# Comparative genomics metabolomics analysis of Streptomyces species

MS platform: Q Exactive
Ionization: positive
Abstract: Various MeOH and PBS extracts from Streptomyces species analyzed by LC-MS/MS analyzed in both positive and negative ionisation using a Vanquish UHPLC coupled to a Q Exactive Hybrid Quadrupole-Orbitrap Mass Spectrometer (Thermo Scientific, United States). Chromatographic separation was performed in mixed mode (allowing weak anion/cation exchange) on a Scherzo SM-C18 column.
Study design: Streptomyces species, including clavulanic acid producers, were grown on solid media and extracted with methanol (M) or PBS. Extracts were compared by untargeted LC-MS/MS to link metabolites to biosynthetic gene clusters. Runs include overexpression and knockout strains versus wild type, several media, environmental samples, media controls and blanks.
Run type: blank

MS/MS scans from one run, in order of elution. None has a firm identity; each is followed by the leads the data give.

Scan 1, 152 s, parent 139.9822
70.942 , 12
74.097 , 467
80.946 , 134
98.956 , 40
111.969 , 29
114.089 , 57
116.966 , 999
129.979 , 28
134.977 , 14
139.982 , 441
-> Likely inorganic or metal-containing ion.

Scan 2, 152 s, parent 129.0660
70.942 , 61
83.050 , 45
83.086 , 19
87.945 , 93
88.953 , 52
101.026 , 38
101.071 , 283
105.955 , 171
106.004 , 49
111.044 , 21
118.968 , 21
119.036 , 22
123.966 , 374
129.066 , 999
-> The ion is C5H9N2O2+.

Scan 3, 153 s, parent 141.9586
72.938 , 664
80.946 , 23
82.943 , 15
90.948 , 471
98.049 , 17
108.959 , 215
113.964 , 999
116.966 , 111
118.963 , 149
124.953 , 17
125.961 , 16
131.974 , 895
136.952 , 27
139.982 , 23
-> Likely inorganic or metal-containing ion.

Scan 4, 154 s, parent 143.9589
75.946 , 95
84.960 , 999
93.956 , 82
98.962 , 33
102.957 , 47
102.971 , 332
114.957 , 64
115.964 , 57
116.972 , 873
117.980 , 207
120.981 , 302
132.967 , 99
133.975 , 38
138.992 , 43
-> Likely inorganic or metal-containing ion.

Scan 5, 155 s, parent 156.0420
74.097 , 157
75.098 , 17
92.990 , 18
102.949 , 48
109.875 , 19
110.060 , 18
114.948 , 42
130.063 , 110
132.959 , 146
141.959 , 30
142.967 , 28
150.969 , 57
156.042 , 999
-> Ion formula probably C8H7NNaO+. Another ion of the same compound would help confirm this.

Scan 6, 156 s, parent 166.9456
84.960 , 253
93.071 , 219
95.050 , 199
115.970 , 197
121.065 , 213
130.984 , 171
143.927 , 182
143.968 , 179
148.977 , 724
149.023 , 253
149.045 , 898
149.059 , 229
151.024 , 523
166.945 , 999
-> No confident match or formula.

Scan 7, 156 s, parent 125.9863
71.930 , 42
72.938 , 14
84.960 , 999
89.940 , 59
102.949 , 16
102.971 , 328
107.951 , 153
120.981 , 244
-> Likely inorganic or metal-containing ion.

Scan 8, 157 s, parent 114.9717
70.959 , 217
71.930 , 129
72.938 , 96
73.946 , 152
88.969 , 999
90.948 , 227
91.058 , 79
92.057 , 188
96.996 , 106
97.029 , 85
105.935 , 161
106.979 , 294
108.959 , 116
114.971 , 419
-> Probably not a sample metabolite as such: iron adduct ion, FeC2H5NO+.

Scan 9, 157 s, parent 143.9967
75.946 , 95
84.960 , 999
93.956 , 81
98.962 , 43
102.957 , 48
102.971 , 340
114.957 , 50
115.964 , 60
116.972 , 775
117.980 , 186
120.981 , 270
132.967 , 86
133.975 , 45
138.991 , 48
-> Likely inorganic or metal-containing ion.

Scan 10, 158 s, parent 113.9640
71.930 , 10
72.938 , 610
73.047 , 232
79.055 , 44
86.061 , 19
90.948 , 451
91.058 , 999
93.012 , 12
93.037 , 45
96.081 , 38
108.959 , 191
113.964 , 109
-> Probably not a sample metabolite as such: iron adduct ion, FeC2H4NO+. This scan alone may not settle the call.

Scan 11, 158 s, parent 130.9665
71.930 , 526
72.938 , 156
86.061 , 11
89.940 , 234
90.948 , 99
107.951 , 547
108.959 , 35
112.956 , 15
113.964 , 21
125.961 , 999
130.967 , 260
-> Likely inorganic or metal-containing ion.

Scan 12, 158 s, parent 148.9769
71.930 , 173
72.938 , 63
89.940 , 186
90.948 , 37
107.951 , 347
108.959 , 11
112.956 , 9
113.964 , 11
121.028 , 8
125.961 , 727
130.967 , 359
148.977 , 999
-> Likely inorganic or metal-containing ion.

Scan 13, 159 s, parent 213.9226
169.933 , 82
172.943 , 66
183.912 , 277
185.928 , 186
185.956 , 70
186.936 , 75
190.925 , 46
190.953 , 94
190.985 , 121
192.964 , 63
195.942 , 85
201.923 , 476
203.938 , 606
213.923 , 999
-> Likely inorganic or metal-containing ion.

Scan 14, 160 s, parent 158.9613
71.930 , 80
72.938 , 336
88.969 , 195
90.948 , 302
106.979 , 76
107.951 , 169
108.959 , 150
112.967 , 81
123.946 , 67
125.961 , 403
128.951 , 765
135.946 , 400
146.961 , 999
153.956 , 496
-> Likely inorganic or metal-containing ion.

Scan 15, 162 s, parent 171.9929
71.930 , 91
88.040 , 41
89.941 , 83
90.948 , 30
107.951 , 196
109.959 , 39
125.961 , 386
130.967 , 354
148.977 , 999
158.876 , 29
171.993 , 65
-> Likely inorganic or metal-containing ion.

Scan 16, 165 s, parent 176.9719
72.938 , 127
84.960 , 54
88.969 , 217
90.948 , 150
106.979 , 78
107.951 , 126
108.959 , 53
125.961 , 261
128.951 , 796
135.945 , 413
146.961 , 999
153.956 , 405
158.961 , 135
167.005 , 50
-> Likely inorganic or metal-containing ion.

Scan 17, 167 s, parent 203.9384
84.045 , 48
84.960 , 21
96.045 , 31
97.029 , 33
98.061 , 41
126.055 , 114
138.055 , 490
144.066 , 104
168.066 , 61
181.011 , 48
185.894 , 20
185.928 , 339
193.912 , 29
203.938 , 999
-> Mass differences fit H2O to 185.928.

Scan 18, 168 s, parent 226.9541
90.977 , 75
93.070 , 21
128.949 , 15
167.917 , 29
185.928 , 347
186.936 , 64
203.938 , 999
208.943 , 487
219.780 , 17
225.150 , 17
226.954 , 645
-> Likely inorganic or metal-containing ion.

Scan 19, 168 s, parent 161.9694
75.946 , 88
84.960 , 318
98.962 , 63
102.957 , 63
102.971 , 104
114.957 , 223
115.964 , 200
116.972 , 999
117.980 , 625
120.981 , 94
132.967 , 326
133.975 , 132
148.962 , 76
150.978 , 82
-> Likely inorganic or metal-containing ion.

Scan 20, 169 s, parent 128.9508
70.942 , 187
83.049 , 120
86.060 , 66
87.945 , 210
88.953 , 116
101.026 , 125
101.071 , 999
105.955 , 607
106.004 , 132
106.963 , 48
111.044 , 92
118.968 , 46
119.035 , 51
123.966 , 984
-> Unassigned.

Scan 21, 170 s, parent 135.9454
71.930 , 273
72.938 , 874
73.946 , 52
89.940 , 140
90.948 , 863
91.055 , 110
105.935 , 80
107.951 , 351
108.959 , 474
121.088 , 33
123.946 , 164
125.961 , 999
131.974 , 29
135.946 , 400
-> Likely inorganic or metal-containing ion.

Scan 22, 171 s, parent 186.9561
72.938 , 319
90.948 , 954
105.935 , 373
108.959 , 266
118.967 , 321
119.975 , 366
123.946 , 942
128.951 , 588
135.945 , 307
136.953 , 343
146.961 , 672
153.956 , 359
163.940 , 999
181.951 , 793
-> Likely inorganic or metal-containing ion.

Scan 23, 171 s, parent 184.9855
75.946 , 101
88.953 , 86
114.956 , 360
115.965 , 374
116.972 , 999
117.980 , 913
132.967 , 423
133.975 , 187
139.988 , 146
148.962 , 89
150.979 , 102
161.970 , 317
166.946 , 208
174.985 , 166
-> Likely inorganic or metal-containing ion.

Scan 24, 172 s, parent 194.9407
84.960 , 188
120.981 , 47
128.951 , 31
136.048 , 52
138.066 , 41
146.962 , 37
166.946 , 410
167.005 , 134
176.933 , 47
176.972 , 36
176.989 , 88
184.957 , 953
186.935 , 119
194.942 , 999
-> Likely inorganic or metal-containing ion.

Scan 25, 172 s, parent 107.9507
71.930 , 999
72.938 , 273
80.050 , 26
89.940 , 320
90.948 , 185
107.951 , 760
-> Likely inorganic or metal-containing ion.

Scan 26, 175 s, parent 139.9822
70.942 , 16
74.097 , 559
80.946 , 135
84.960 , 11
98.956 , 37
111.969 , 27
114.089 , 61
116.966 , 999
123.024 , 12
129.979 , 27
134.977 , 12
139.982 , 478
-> Likely inorganic or metal-containing ion.

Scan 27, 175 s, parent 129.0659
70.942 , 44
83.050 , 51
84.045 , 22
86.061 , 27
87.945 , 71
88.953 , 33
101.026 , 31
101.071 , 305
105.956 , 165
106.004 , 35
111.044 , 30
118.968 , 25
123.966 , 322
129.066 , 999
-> The ion is C5H9N2O2+.

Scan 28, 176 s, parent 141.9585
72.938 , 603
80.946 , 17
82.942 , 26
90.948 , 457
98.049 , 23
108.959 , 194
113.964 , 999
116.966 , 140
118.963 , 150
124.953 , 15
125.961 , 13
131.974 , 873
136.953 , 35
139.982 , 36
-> Likely inorganic or metal-containing ion.

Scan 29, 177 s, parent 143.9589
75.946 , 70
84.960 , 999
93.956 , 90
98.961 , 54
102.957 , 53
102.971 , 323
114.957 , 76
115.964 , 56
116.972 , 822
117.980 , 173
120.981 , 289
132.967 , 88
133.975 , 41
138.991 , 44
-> Likely inorganic or metal-containing ion.
